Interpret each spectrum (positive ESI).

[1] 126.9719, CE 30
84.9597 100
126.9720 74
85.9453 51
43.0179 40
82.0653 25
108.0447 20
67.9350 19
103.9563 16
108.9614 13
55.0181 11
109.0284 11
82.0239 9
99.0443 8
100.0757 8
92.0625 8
Likely inorganic or metal-containing ion. The spectrum may be mixed. Eluted at 1.6 min.

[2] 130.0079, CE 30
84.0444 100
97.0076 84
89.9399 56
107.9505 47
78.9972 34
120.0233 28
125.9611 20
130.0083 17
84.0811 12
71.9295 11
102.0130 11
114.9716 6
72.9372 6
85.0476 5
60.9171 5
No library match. No formula scored well. The spectrum may be mixed. Eluted at 1.6 min.

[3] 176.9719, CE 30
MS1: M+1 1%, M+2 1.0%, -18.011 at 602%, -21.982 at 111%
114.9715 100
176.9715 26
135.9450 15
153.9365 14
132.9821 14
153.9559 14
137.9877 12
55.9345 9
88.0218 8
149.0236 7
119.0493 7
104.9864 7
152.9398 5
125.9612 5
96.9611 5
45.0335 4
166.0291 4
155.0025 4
Likely inorganic or metal-containing ion. Eluted at 1.6 min.

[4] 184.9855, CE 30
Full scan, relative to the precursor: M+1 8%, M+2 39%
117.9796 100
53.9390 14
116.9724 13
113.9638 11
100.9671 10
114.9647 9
Likely inorganic or metal-containing ion. Eluted at 1.6 min.

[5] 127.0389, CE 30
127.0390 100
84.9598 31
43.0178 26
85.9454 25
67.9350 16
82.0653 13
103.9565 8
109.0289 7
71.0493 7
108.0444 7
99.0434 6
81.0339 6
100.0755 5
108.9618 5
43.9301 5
Composition C6H7O3+; not identified further. The spectrum may be mixed. Eluted at 1.6 min.

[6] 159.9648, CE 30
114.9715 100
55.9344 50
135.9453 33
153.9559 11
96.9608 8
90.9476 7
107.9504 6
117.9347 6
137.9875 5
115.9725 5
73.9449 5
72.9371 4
Likely inorganic or metal-containing ion. The spectrum may be mixed. Eluted at 1.6 min.

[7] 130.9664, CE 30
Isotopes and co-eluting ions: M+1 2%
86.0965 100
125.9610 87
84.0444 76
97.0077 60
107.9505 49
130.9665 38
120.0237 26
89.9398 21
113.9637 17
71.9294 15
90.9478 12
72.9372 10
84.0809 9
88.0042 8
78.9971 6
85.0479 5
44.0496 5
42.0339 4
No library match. No formula scored well. Eluted at 1.6 min.

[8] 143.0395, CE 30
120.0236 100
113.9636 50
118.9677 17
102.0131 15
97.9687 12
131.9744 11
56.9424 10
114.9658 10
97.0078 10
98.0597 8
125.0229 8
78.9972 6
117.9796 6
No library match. No formula scored well. Small ions: 98.0597 C5H8NO+. The spectrum may be mixed. Eluted at 1.6 min.

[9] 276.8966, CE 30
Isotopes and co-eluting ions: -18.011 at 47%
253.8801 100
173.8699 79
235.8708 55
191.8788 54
Likely inorganic or metal-containing ion. Eluted at 1.6 min.

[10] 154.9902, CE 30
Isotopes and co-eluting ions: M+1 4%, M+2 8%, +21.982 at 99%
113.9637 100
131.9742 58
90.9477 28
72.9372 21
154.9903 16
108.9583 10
Likely inorganic or metal-containing ion. Eluted at 1.6 min.

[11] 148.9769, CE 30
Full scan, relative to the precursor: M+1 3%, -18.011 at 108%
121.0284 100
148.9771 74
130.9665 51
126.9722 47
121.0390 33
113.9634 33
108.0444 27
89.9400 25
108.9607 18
Reads as iron adduct ion (FeC3H6N2Na+). Eluted at 1.6 min.

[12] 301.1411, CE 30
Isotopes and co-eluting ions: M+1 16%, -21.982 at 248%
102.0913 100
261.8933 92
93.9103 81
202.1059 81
Composition C16H22NaO4+; not identified further. This ion alone may not settle the call. Much of the strong signal is not assigned to this ion. Eluted at 1.6 min.

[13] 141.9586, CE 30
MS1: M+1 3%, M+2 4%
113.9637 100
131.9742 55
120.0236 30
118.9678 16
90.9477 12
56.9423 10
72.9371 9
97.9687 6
Likely inorganic or metal-containing ion. Eluted at 1.6 min.

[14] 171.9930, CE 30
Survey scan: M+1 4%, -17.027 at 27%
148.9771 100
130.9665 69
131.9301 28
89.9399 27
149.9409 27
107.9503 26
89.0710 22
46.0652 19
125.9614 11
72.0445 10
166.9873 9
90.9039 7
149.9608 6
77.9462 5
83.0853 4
Likely inorganic or metal-containing ion. Eluted at 1.6 min.

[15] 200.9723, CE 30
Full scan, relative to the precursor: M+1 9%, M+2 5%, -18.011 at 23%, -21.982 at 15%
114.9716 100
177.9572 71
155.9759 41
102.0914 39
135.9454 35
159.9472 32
Likely inorganic or metal-containing ion. Eluted at 1.6 min.

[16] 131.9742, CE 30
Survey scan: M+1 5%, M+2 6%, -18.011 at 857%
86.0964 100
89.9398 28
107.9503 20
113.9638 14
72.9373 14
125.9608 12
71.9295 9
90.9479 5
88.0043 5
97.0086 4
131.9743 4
Reads as iron adduct ion (FeC2H6NO2+). Eluted at 1.6 min.

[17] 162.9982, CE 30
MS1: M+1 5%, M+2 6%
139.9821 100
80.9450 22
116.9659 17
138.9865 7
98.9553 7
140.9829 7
Likely inorganic or metal-containing ion. Eluted at 1.6 min.

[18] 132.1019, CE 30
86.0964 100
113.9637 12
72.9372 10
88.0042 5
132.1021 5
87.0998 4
[M+H]+ of C6H13NO2; a weak lead is Isoleucine, CCC(C)C(N)C(=O)O or something close to it. Class: Carboxylic acids and derivatives. The spectrum may be mixed. Eluted at 1.6 min.
Fragment ions: 132.1021: C6H14NO2+ (precursor); 86.0964: C5H12N+ loss of CH2O2
Ranked candidates for C6H13NO2 [M+H]+: Isoleucine, CCC(C)C(N)C(=O)O, p=0.60; Leucine, CC(C)CC(N)C(=O)O, p=0.06; something else, p=0.34

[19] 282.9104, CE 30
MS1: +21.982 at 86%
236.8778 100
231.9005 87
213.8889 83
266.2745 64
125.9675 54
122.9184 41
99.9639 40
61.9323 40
Likely inorganic or metal-containing ion. Eluted at 1.6 min.

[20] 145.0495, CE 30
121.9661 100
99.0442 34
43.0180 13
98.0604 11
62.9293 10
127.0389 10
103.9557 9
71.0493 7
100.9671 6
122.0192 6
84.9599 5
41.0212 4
Composition C6H9O4+; not identified further. Much of the strong signal is not assigned to this ion. The spectrum may be mixed. Eluted at 1.6 min.

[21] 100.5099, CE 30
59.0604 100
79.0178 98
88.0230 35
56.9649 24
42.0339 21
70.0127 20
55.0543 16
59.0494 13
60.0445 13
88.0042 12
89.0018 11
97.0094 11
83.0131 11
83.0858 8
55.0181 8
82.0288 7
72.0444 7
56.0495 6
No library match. No formula scored well. Eluted at 1.6 min.

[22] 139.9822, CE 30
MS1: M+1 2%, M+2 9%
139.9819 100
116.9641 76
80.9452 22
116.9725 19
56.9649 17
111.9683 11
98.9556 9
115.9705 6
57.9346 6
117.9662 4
Likely inorganic or metal-containing ion. Eluted at 1.6 min.

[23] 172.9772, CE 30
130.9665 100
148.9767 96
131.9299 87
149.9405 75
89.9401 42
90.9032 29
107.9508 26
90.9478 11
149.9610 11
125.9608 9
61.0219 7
Likely inorganic or metal-containing ion. The spectrum may be mixed. Eluted at 1.6 min.

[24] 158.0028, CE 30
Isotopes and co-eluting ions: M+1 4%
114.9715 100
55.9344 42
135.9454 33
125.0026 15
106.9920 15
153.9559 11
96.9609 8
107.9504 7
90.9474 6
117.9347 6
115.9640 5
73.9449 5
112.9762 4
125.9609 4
Likely inorganic or metal-containing ion. Eluted at 1.6 min.

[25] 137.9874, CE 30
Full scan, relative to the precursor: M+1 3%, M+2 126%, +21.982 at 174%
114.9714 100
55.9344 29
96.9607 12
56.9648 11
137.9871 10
Likely inorganic or metal-containing ion. Eluted at 1.6 min.

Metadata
MS platform: Thermo Orbitrap Exploris 120
Sample metadata: treatment: thermophilic isolate inoculated, 55 C for 48 hours; material: sterilized milk culture; strain: isolate ER1; method: positive ion mode; group: thermophile; chromatography: Reversed phase; ACQUITY UPLC HSS T3 (150 x 2.1mm,1.8um)
Project: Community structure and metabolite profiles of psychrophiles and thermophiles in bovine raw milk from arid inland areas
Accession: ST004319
